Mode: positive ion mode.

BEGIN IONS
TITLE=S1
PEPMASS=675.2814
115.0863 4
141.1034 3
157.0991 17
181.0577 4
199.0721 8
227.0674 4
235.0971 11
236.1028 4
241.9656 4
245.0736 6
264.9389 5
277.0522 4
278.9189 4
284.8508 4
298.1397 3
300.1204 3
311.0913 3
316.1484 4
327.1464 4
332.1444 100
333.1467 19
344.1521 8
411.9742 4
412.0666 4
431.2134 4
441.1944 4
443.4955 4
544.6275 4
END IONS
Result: C27H43N6O14+; most likely C27H42N6O14 as [M+H]+. No structure assigned. Class: Polypeptides. A better scan would help confirm this. tR 1.2 min.
Peak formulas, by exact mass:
- m/z 227.0674 C10H7N6O+
Possible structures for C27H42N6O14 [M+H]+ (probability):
- CC(C)C(NC(=O)C(CC(=O)O)NC(=O)C(N)CCC(=O)O)C(=O)N1CCCC1C(=O)NC(CO)C(=O)NC(CCC(=O)O)C(=O)O (in silico): 0.09
- CC(C)C(NC(=O)C(CCC(=O)O)NC(=O)C(N)CC(=O)O)C(=O)N1CCCC1C(=O)NC(CO)C(=O)NC(CCC(=O)O)C(=O)O (in silico): 0.03
- none of these: 0.88

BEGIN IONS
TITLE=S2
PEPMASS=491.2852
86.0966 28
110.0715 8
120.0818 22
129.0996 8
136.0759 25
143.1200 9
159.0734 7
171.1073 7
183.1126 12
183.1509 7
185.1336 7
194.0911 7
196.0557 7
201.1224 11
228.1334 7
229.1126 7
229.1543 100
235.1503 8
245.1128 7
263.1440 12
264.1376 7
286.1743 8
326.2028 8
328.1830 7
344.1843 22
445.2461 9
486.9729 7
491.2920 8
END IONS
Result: Tentative composition C25H39N4O6+. tR 2.6 min.
Peak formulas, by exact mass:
- m/z 86.0966 C5H12N+
- m/z 110.0715 C5H8N3+
- m/z 136.0759 C8H10NO+
- m/z 183.1126 C9H15N2O2+
- m/z 194.0911 C9H12N3O2+
- m/z 196.0557 C4H10N3O6+
- m/z 201.1224 C9H17N2O3+
- m/z 228.1334 C10H18N3O3+
- m/z 229.1126 C5H17N4O6+
- m/z 229.1543 C11H21N2O3+
- m/z 245.1128 C10H17N2O5+
- m/z 263.1440 C19H19O+
- m/z 264.1376 C18H18NO+
- m/z 286.1743 C13H24N3O4+
- m/z 344.1843 C20H26NO4+
- m/z 445.2461 C23H33N4O5+ (C2H6O lost)
Possible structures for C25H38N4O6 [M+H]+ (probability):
- tyrosyl-l-valyl-l-prolyl-l-leucine, CC(C)CC(NC(=O)C1CCCN1C(=O)C(NC(=O)C(N)Cc1ccc(O)cc1)C(C)C)C(=O)O: 0.25
- none of these: 0.75

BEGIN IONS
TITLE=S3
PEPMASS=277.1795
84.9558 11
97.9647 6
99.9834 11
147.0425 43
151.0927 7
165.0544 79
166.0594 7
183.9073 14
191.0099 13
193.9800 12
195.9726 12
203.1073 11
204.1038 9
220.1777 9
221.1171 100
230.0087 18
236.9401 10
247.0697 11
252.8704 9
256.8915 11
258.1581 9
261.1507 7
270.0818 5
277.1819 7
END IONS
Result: C17H25O3+; most likely C17H24O3 as [M+H]+. No structure assigned. tR 4.4 min.
Peak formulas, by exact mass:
- m/z 147.0425 C9H7O2+
- m/z 165.0544 C9H9O3+
- m/z 203.1073 C13H15O2+ (C4H10O lost)
- m/z 221.1171 C13H17O3+ (C4H8 lost)
- m/z 277.1819 C17H25O3+ (precursor)

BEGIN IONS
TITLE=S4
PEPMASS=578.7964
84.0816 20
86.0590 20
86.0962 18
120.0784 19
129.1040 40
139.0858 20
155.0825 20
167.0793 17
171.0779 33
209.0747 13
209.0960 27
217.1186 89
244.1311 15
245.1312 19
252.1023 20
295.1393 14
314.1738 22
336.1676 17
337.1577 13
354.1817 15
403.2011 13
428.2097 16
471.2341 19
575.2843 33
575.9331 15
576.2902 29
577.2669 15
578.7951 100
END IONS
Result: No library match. No confident formula. Small ions: 86.0962 C5H12N+, 86.0590 C4H8NO+, 84.0816 C5H10N+. Often a marker: 86.0962 (leucine or isoleucine immonium), 84.0816 (lysine or pipecolate immonium); isomers are possible. tR 2.3 min.

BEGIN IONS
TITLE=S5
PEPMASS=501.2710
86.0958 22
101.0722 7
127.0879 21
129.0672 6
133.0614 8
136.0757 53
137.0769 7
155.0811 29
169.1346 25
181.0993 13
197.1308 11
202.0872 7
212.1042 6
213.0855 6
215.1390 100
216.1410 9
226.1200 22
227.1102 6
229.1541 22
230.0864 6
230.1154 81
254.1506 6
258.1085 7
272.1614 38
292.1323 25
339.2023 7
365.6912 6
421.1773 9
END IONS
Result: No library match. No confident formula. Small ions: 86.0958 C5H12N+. Often a marker: 86.0958 (leucine or isoleucine immonium); isomers are possible. tR 2.6 min.

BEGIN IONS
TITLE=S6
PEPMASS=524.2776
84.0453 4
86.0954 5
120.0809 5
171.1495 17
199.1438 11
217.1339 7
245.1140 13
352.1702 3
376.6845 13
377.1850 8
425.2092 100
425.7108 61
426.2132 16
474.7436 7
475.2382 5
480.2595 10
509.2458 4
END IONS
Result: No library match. No confident formula. Small ions: 171.1495 C9H19N2O+, 120.0809 C8H10N+, 86.0954 C5H12N+. tR 2.7 min.

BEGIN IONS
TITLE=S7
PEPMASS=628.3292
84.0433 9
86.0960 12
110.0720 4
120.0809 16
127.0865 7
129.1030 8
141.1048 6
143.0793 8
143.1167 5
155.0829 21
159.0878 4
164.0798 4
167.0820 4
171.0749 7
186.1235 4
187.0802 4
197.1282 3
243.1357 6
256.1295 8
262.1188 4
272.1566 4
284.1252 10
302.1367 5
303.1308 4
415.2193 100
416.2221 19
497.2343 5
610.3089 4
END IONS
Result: C27H46N7O10+; most likely C27H45N7O10 as [M+H]+. No structure assigned. A better scan would help confirm this. tR 2.4 min.
Peak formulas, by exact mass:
- m/z 84.0433 C4H6NO+
- m/z 86.0960 C5H12N+
- m/z 120.0809 C8H10N+
- m/z 127.0865 C6H11N2O+
- m/z 129.1030 C6H13N2O+
- m/z 143.1167 C7H15N2O+
- m/z 186.1235 C8H16N3O2+

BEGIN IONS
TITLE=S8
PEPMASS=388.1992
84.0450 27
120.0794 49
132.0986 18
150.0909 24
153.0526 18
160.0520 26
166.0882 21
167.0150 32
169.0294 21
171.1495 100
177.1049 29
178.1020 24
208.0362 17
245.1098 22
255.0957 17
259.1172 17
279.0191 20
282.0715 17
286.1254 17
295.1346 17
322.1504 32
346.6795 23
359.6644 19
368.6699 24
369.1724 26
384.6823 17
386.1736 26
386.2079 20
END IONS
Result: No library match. No confident formula. Small ions: 171.1495 C9H19N2O+, 84.0450 C4H6NO+. Often a marker: 84.0450 (glutamate or glutamine fragment); isomers are possible. tR 2.8 min.

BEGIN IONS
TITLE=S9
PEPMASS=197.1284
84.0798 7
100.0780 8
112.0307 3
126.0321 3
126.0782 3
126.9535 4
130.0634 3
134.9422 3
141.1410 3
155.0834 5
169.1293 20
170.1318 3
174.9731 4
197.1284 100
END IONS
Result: Tentative composition C10H17N2O2+. tR 1.5 min.

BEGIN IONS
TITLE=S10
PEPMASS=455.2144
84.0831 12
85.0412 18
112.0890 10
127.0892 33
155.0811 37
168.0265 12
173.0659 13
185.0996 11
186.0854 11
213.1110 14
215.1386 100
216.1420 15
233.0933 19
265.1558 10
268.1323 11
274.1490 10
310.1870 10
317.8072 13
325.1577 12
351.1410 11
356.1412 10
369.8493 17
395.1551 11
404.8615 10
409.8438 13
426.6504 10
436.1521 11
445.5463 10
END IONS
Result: Tentative composition C20H31N4O8+. A better scan would help confirm this. tR 2.2 min.
Peak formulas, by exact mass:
- m/z 155.0811 C7H11N2O2+
- m/z 173.0659 C5H9N4O3+
- m/z 186.0854 C7H12N3O3+
- m/z 213.1110 C11H17O4+
- m/z 215.1386 C10H19N2O3+
- m/z 233.0933 C15H11N3+•
- m/z 268.1323 C17H18NO2+
- m/z 325.1577 C12H25N2O8+
- m/z 351.1410 C18H23O7+
- m/z 395.1551 C17H23N4O7+ (C3H8O lost)

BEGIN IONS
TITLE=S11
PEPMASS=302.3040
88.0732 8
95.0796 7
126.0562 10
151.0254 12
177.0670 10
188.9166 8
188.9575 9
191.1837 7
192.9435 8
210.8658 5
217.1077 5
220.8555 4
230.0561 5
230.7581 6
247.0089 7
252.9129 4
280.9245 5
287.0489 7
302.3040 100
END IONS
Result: Tentative composition C18H40NO2+. A better scan would help confirm this. tR 3.9 min.

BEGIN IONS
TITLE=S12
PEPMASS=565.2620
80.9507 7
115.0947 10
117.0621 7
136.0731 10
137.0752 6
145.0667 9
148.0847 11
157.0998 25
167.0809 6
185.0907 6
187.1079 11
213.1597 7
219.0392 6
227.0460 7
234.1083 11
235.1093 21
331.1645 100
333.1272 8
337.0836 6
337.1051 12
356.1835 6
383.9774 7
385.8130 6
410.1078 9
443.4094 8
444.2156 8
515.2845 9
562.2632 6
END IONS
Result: C25H37N6O9+; most likely C25H36N6O9 as [M+H]+. No structure assigned. Class: Polypeptides. A better scan would help confirm this. tR 1.1 min.
Peak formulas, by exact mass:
- m/z 157.0998 C12H13+
- m/z 167.0809 C8H11N2O2+
- m/z 185.0907 C8H13N2O3+
- m/z 187.1079 C8H15N2O3+
- m/z 213.1597 C11H21N2O2+
- m/z 227.0460 C12H7N2O3+
- m/z 234.1083 C8H16N3O5+
- m/z 331.1645 C18H23N2O4+
Possible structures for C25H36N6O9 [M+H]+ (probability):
- CC(N)C(=O)NC(Cc1ccc(O)cc1)C(=O)N1CCCC1C(=O)NC(CO)C(=O)NCC(=O)NC(C)C(=O)O (in silico): 0.09
- CC(NC(=O)CNC(=O)C(CO)NC(=O)C1CCCN1C(=O)C(C)NC(=O)C(N)Cc1ccc(O)cc1)C(=O)O (in silico): 0.03
- none of these: 0.88

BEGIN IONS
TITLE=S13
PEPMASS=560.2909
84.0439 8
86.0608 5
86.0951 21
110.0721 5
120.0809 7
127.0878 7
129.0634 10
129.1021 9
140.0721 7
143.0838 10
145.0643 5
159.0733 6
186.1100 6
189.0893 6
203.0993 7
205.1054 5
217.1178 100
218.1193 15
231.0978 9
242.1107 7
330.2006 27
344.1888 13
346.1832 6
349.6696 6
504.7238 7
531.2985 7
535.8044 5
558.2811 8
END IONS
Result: C24H42N5O10+; most likely C24H41N5O10 as [M+H]+. No structure assigned. Class: Polypeptides. A better scan would help confirm this. tR 2.3 min.
Peak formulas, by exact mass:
- m/z 84.0439 C4H6NO+
- m/z 86.0608 C4H8NO+
- m/z 86.0951 C5H12N+
- m/z 120.0809 C8H10N+
- m/z 129.1021 C6H13N2O+
- m/z 145.0643 C10H9O+
- m/z 205.1054 C9H17O5+
- m/z 217.1178 C9H17N2O4+
- m/z 231.0978 C9H15N2O5+
- m/z 330.2006 C15H28N3O5+
- m/z 344.1888 C13H30NO9+
Possible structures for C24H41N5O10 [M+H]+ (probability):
- CCC(C)C(NC(=O)C(CCC(=O)O)NC(=O)C(N)C(C)O)C(=O)N1CCCC1C(=O)NC(C(=O)O)C(C)O (in silico): 0.11
- CC(C)CC(NC(=O)C(CCC(=O)O)NC(=O)C(N)C(C)O)C(=O)N1CCCC1C(=O)NC(C(=O)O)C(C)O (in silico): 0.07
- none of these: 0.82

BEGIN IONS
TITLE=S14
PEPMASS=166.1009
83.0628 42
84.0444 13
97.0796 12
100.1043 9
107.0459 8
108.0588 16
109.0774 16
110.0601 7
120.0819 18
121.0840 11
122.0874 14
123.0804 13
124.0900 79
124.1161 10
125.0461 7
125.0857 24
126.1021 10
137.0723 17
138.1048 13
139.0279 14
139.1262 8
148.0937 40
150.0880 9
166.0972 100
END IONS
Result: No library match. No confident formula. Neutral losses: CO to 138.1048, C2H2O to 124.0900. tR 9.7 min.

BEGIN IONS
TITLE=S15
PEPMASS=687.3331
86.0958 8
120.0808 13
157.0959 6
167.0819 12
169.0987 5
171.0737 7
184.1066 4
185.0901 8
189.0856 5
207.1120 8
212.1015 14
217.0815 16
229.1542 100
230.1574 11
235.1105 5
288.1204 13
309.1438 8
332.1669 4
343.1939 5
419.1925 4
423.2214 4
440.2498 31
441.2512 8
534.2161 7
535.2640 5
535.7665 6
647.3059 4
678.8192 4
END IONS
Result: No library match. No confident formula. Small ions: 120.0808 C8H10N+, 86.0958 C5H12N+. tR 2.7 min.

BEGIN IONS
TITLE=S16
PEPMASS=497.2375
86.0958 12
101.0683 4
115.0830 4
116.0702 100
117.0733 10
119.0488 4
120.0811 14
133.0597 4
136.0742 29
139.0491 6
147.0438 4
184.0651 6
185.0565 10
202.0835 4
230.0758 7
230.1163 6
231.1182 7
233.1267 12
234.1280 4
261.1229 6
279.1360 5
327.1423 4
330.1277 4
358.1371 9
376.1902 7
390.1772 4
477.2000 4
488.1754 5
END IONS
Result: Tentative composition C24H34N4NaO6+. Another ion of the same compound would help confirm this. tR 2.7 min.
Peak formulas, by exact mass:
- m/z 86.0958 C5H12N+
- m/z 116.0702 C5H10NO2+
- m/z 120.0811 C8H10N+
- m/z 133.0597 C4H9N2O3+
- m/z 139.0491 C6H7N2O2+
- m/z 202.0835 C10H13NNaO2+
- m/z 230.1163 C14H16NO2+

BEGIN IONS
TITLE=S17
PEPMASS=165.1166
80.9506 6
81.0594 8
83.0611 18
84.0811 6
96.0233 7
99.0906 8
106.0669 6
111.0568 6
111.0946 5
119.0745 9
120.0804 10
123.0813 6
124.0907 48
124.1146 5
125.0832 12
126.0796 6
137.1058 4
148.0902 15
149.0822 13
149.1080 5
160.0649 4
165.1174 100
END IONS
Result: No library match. No confident formula. Neutral losses: NH3 to 148.0902, C2H6O to 119.0745. Small ions: 123.0813 C8H11O+. tR 9.9 min.

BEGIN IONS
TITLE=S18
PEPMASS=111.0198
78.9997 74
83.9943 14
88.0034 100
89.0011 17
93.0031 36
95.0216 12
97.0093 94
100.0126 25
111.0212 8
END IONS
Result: Tentative composition C2H8O3P+. A better scan would help confirm this. Much of the strong signal is not assigned to this ion. tR 8.8 min.

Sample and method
Study organism: Homo sapiens
MS platform: maXis
Study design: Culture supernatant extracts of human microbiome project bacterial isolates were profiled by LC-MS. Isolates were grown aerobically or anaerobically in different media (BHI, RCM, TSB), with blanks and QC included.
Medium: reinforced clostridial medium
Setting: anaerobic
Strain: Lactobacillus jensenii EX849587VC06
Method: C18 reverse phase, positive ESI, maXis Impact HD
Extract: SPE, 100% methanol elution
Material: culture supernatant
Project: HMP cultures full set
Accession: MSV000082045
